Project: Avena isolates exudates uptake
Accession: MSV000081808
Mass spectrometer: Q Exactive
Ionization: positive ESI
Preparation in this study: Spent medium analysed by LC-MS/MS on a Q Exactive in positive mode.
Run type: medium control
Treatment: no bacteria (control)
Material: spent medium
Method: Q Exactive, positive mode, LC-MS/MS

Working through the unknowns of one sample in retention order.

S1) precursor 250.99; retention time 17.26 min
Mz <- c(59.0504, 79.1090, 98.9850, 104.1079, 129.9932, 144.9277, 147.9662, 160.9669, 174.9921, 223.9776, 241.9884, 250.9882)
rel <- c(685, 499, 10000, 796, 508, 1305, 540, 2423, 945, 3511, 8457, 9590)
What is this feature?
Reads as inorganic or metal-containing ion. (p = 0.80)

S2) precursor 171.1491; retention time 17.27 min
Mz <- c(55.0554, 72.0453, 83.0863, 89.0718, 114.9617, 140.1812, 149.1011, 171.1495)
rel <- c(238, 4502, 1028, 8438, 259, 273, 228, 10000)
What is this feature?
By mass alone: 89.0718 C3H9N2O+, 83.0863 C6H11+, 72.0453 C3H6NO+. No confident formula. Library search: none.

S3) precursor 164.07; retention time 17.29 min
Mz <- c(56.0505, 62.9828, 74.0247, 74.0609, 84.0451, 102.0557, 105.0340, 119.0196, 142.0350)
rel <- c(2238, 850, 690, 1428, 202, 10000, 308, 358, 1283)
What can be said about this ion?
By mass alone: 102.0557 C4H8NO2+, 74.0609 C3H8NO+, 74.0247 C2H4NO2+, 56.0505 C3H6N+. No confident formula. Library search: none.

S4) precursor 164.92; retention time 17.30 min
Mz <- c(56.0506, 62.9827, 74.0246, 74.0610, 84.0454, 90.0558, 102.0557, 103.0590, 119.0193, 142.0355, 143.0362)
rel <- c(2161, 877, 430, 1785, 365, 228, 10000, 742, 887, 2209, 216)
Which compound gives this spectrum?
No confident formula. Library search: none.

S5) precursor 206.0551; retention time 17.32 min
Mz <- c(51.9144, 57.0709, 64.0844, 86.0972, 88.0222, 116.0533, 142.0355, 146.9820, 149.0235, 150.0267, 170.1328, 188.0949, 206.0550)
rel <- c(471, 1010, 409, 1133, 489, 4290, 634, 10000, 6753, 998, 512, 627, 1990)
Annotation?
No confident formula. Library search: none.

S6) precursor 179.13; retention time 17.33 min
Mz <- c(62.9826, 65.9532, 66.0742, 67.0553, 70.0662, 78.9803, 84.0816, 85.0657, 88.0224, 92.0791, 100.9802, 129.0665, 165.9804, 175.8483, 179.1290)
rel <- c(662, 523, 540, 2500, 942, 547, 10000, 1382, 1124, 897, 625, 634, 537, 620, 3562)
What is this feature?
By mass alone: 84.0816 C5H10N+, 70.0662 C4H8N+. Commonly read as 84.0816 (lysine or pipecolate immonium), though other structures fit. No confident formula. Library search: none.

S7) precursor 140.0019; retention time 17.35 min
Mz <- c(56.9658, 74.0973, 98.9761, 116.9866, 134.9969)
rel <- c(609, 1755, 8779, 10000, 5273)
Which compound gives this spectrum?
Reads as inorganic or metal-containing ion. (p = 0.80)

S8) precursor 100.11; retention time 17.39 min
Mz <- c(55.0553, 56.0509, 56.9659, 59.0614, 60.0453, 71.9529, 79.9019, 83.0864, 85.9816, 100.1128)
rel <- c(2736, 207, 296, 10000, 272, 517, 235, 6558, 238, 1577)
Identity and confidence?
No confident formula. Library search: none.

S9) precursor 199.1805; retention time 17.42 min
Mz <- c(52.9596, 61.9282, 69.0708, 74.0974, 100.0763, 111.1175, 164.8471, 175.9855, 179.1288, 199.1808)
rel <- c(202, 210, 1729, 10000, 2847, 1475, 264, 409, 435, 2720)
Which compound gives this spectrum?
By mass alone: 111.1175 C8H15+, 100.0763 C5H10NO+, 74.0974 C4H12N+, 69.0708 C5H9+. No confident formula. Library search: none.

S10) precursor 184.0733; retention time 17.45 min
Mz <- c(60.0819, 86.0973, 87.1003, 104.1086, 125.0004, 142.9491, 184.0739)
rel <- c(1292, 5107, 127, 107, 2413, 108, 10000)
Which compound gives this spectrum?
By mass alone: 86.0973 C5H12N+, 60.0819 C3H10N+. No confident formula. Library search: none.

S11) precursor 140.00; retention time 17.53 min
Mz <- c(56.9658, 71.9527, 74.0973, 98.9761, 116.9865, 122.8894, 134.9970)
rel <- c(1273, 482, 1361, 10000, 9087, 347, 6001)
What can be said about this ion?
Reads as inorganic or metal-containing ion. (p = 0.80)

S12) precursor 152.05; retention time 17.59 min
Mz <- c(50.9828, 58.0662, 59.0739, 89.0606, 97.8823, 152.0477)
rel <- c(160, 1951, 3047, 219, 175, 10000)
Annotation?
By mass alone: 89.0606 C4H9O2+, 58.0662 C3H8N+. No confident formula. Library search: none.

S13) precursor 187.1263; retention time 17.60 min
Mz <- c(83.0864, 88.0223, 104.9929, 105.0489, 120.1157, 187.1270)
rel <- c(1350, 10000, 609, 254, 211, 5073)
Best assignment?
By mass alone: 83.0864 C6H11+. No confident formula. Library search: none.

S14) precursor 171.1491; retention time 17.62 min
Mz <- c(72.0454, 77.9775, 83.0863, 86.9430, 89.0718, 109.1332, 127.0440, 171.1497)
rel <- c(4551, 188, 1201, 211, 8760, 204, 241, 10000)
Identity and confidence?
By mass alone: 89.0718 C3H9N2O+, 83.0863 C6H11+, 72.0454 C3H6NO+. No confident formula. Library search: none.

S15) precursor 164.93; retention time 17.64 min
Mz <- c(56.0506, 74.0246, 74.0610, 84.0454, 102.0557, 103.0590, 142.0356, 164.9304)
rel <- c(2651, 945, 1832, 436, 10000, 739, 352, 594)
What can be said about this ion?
No confident formula. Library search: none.
